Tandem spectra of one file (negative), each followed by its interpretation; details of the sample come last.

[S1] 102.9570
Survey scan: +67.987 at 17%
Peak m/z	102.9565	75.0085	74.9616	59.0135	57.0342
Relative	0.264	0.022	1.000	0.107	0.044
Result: Losses from the precursor: CO to 74.9616. Observed at 1.0 min. Energy setting: 35.

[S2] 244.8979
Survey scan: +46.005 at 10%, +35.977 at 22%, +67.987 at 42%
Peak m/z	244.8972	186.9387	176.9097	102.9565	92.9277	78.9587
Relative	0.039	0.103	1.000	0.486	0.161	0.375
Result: Likely inorganic or metal-containing ion. Observed at 1.0 min. Energy setting: 35.

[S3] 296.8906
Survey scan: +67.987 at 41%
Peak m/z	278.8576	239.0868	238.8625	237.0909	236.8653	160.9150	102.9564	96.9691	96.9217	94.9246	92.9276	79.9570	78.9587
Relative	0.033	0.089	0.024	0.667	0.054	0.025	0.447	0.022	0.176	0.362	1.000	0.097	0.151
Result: Likely inorganic or metal-containing ion. Observed at 1.0 min. Energy setting: 35.

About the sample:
Organism or sample type: Homo sapiens
Acquired on: Thermo Orbitrap Fusion Lumos Tribrid
Sample: clinical group: leukemia; material: pre-infusion CD19 CAR-T cells; method: reversed-phase negative mode; sample source: CAR-T cells; outcome: Short term responders
Project: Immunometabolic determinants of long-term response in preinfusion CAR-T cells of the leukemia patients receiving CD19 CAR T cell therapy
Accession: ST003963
